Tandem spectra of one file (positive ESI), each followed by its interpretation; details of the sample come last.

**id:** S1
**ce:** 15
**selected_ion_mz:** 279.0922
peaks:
(123.080 | 31)
(129.072 | 5)
(139.097 | 8)
(171.035 | 8)
(172.039 | 5)
(173.051 | 16)
(201.046 | 100) <C12H10OP+ (loss of C6H6)>
(202.049 | 13)
(250.112 | 6)
(279.094 | 39) <C18H16OP+ (precursor)>
-> [M+H]+ of C18H15OP; best candidate, uncertain: Triphenylphosphine oxide, O=P(c1ccccc1)(c1ccccc1)c1ccccc1. Class: Benzene and substituted derivatives. Confidence 0.58. Elutes at 3.9 min.
Chance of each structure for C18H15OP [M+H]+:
  Triphenylphosphine oxide, O=P(c1ccccc1)(c1ccccc1)c1ccccc1, p=0.58
  other, p=0.42

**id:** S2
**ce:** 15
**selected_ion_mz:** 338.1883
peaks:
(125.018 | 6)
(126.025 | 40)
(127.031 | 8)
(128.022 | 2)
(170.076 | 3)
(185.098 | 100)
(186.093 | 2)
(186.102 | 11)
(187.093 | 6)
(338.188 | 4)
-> Formula candidates: C17H28N3O2S+ 0.25. Elutes at 4.2 min.

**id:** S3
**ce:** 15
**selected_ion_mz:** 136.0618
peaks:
(109.029 | 13)
(109.066 | 12)
(119.036 | 100) <C5H3N4+ (loss of NH3)>
(136.062 | 14) <C5H6N5+ (precursor)>
-> Ion formula C5H6N5+; adduct and structure open. This scan alone may not settle the call. Confidence 0.98. Elutes at 4.5 min.

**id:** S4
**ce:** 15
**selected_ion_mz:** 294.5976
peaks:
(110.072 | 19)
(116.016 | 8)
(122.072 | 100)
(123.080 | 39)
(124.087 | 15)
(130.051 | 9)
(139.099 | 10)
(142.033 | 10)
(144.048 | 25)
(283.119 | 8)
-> Unassigned. Elutes at 3.7 min.

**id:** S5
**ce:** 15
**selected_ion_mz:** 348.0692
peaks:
(119.035 | 5) <C5H3N4+>
(130.049 | 3)
(136.062 | 100) <C5H6N5+>
(136.931 | 6)
(137.066 | 9)
(169.995 | 3)
(179.014 | 4)
(181.062 | 3)
(265.086 | 3)
(331.044 | 4) <C10H12N4O7P+ (loss of NH3)>
-> [M+H]+ of C10H14N5O7P; probably adenosine 5'-monophosphate, Nc1ncnc2c1ncn2C1OC(COP(=O)(O)O)C(O)C1O or a near isomer. Confidence 0.80. Elutes at 4.5 min.
Chance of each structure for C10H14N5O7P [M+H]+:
  adenosine 5'-monophosphate, Nc1ncnc2c1ncn2C1OC(COP(=O)(O)O)C(O)C1O, p=0.27
  3'-AMP, Nc1ncnc2c1ncn2C1OC(CO)C(OP(=O)(O)O)C1O, p=0.05
  2'-Adenylic acid, Nc1ncnc2c1ncn2C1OC(CO)C(O)C1OP(=O)(O)O, p=0.04
  other, p=0.64

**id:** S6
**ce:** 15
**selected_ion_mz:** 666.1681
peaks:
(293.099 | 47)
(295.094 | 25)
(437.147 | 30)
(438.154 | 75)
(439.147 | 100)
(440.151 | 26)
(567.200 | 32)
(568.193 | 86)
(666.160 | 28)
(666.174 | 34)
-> Mass differences fit H3PO4 to 568.193. Elutes at 4.6 min.

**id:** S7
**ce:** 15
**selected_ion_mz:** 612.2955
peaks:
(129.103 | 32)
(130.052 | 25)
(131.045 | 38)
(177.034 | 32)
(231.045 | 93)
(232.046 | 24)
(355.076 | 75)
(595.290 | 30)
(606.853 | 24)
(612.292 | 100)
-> By mass alone: 129.103 C6H13N2O+. Elutes at 4.5 min.

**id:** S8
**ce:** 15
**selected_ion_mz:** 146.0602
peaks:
(103.944 | 8)
(108.082 | 10)
(115.051 | 7)
(117.058 | 46) <C8H7N+•>
(118.065 | 100) <C8H8N+ (loss of CO)>
(118.121 | 7)
(119.074 | 5)
(121.029 | 6)
(127.055 | 4)
(146.062 | 8) <C9H8NO+ (precursor)>
-> Ion formula probably C9H8NO+. Confidence 0.84. Elutes at 4.5 min.

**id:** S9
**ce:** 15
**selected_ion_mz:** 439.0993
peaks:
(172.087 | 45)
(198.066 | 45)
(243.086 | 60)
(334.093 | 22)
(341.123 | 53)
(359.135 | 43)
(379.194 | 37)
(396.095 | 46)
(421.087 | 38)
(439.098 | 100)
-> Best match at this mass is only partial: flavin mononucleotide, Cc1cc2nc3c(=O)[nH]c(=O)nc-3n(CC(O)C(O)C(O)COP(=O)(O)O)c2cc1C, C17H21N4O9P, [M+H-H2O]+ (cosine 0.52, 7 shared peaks). Formula candidates: C17H20N4O8P+ 0.65. If C17H20N4O8P+: peaks explained: 396.095 C16H19N3O7P+, 359.135 C17H19N4O5+, 198.066 C11H8N3O+, 172.087 C10H10N3+. Mass differences fit HNCO to 396.095, HPO3 to 359.135. Elutes at 4.6 min.

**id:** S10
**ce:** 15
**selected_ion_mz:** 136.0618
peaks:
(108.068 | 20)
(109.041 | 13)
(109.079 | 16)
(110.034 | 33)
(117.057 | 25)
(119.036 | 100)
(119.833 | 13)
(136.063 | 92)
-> Ion formula C5H6N5+; adduct and structure open. This scan alone may not settle the call. Elutes at 3.8 min.

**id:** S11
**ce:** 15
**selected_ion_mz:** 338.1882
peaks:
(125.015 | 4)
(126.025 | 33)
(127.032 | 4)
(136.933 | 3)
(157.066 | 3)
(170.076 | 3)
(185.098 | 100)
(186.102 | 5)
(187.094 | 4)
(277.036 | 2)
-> Formula candidates: C17H28N3O2S+ 0.40. Elutes at 3.7 min.

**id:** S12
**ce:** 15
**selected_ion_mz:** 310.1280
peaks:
(103.055 | 35) <C8H7+>
(105.070 | 29) <C8H9+>
(112.038 | 20)
(120.081 | 100) <C8H10N+ (loss of C7H10O6)>
(130.066 | 56) <C9H8N+ (loss of C6H12O6)>
(132.081 | 70) <C9H10N+ (loss of C6H10O6)>
(209.876 | 17)
(246.111 | 21)
(264.122 | 47)
(292.115 | 19)
-> Ion formula probably C15H20NO6+. This scan alone may not settle the call. Confidence 0.82. Elutes at 3.6 min.

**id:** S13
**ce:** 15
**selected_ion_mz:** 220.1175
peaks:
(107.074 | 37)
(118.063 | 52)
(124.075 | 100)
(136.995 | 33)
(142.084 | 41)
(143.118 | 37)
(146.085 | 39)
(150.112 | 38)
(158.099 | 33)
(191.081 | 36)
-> Ion formula probably C9H18NO5+. This scan alone may not settle the call. Some main peaks are unassigned, so the spectrum may be mixed. Elutes at 4.2 min.

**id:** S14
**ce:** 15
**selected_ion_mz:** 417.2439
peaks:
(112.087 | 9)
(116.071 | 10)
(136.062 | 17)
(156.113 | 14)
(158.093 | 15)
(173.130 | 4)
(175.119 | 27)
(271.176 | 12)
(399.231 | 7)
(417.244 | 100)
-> Formula candidates: C17H33N6O6+ 0.27. By mass alone: 156.113 C7H14N3O+, 116.071 C5H10NO2+, 112.087 C5H10N3+. Elutes at 4.6 min.

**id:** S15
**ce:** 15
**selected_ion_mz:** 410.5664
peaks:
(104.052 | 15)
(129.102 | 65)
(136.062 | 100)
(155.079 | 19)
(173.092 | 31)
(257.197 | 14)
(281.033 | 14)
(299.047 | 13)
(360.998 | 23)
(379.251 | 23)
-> Reads as multiply charged ion. This ion alone may not settle the call. Confidence 0.90. The spectrum may be mixed. Elutes at 4.7 min.

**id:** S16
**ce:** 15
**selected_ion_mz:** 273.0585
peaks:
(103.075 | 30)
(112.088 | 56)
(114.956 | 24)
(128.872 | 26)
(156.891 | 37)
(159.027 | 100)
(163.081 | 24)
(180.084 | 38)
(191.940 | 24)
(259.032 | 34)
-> Ion formula C10H10N4NaO4+; adduct and structure open. This ion alone may not settle the call. Some main peaks are unassigned, so the spectrum may be mixed. Elutes at 4.0 min.

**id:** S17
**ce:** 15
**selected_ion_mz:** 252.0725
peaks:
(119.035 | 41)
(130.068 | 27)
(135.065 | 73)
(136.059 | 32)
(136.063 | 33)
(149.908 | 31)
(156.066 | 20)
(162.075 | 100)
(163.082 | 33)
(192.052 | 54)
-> Ion formula C9H10N5O4+; adduct and structure open. Possibly formed in the source. Elutes at 4.4 min.

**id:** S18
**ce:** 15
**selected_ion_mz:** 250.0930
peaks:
(119.035 | 15) <C5H3N4+ (loss of C5H9NO3)>
(120.037 | 1)
(136.062 | 100) <C5H6N5+ (loss of C5H6O3)>
(137.063 | 4)
(137.067 | 2)
(149.906 | 2)
-> Ion formula probably C10H12N5O3+. This ion alone may not settle the call. Confidence 0.63. Elutes at 4.1 min.

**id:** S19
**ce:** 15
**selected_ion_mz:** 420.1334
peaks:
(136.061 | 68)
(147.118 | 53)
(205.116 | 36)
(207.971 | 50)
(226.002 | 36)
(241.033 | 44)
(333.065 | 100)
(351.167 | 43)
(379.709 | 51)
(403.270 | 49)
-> By mass alone: 147.118 C11H15+. Elutes at 3.8 min.

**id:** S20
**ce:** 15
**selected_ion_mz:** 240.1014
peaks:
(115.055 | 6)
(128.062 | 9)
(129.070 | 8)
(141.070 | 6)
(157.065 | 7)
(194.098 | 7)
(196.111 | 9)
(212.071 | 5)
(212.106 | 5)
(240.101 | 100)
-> Mass differences fit C2H4 to 212.071, CH2O2 to 194.098. By mass alone: 141.070 C11H9+, 129.070 C10H9+, 115.055 C9H7+. Elutes at 3.7 min.

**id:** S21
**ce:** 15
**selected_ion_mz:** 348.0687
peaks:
(119.036 | 5) <C5H3N4+>
(129.103 | 3)
(136.062 | 100)
(137.065 | 6)
(177.109 | 1)
(186.081 | 1)
(201.838 | 1)
(204.834 | 2)
(225.182 | 1)
(257.824 | 1)
-> [M+H]+ of C10H14N5O7P; probably adenosine 5'-monophosphate, Nc1ncnc2c1ncn2C1OC(COP(=O)(O)O)C(O)C1O or a near isomer. Confidence 0.84. Elutes at 4.2 min.
Chance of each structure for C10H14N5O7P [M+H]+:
  adenosine 5'-monophosphate, Nc1ncnc2c1ncn2C1OC(COP(=O)(O)O)C(O)C1O, p=0.28
  3'-AMP, Nc1ncnc2c1ncn2C1OC(CO)C(OP(=O)(O)O)C1O, p=0.05
  2'-Adenylic acid, Nc1ncnc2c1ncn2C1OC(CO)C(O)C1OP(=O)(O)O, p=0.04
  other, p=0.63

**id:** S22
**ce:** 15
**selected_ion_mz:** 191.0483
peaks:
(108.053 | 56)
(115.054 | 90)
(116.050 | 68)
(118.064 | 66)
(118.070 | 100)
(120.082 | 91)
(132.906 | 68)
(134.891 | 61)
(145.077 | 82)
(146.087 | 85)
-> By mass alone: 116.050 C8H6N+, 115.054 C9H7+. Elutes at 4.4 min.

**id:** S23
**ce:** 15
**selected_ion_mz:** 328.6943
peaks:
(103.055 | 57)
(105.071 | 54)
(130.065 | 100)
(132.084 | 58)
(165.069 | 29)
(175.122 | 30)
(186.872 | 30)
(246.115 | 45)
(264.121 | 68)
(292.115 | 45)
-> By mass alone: 103.055 C8H7+. Elutes at 3.8 min.

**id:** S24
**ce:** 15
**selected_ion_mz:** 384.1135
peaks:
(114.104 | 22)
(128.020 | 24) <CH6NO6+>
(136.062 | 41) <C5H6N5+ protonated adenine>
(186.102 | 100) <C11H12N3+ (loss of C3H6N2O8)>
(187.095 | 60)
(192.055 | 49)
(234.065 | 22) <C11H10N2O4+•>
(249.063 | 44) <C10H9N4O4+ (loss of C4H9NO4)>
(252.068 | 22)
(252.075 | 25) <C11H12N2O5+•>
-> [M+H]+ of C14H17N5O8, probably S-N6-succinyladenosine, O=C(O)CC(Nc1ncnc2c1ncn2C1OC(CO)C(O)C1O)C(=O)O. This scan alone may not settle the call. Confidence 0.87. Elutes at 4.4 min.
Chance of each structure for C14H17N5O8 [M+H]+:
  S-N6-succinyladenosine, O=C(O)CC(Nc1ncnc2c1ncn2C1OC(CO)C(O)C1O)C(=O)O, p=0.87
  other, p=0.13

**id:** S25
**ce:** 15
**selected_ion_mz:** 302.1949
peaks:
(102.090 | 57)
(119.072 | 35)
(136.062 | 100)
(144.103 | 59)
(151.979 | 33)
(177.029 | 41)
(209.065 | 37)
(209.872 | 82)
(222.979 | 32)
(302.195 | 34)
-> Unknown. Elutes at 4.7 min.

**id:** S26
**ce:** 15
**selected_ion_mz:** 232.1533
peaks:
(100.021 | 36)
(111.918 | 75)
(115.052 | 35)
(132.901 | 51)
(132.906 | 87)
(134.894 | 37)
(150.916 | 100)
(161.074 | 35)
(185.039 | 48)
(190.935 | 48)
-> Ion formula probably C11H22NO4+. Some main peaks are unassigned, so the spectrum may be mixed. Elutes at 4.1 min.

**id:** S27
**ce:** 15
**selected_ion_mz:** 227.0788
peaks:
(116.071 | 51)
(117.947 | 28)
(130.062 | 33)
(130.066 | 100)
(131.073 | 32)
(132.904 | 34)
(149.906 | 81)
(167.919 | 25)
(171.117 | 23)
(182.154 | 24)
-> By mass alone: 130.066 C9H8N+, 116.071 C5H10NO2+. Commonly read as 130.066 (indole methylene), though other structures fit. Elutes at 4.5 min.

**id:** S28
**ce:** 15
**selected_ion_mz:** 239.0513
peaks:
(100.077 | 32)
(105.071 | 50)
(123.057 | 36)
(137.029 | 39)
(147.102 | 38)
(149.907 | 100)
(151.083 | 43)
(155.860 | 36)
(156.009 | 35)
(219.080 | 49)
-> Unassigned. Elutes at 4.4 min.

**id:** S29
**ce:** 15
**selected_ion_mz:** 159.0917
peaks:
(115.055 | 100) <C9H7+ (loss of CH4N2)>
(116.052 | 15)
(117.058 | 87) <C8H7N+•>
(118.065 | 19) <C8H8N+ (loss of C2H3N)>
(127.844 | 19)
(130.066 | 95) <C9H8N+ (loss of CH3N)>
(132.082 | 89) <C9H10N+ (loss of HCN)>
(142.061 | 12)
(142.068 | 65)
(144.042 | 12)
-> Ion C10H11N2+, likely [M+H]+ of C10H10N2; structure open. This scan alone may not settle the call. Confidence 0.93. Elutes at 4.5 min.

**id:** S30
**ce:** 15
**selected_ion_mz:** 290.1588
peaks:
(101.060 | 44) <C5H9O2+ (loss of C8H15NO4)>
(111.045 | 100) <C6H7O2+ (loss of C7H17NO4)>
(112.088 | 16)
(129.079 | 23)
(144.100 | 30)
(144.106 | 23)
(159.029 | 21) <C6H7O5+ (loss of C7H17NO)>
(185.077 | 15)
(211.055 | 16)
(290.155 | 49)
-> Probably CAR 6:1;O2, C13H23NO6, as [M+H]+. This scan alone may not settle the call. Confidence 0.75. Elutes at 3.8 min.

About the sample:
MS platform: Waters SYNAPT G2-S
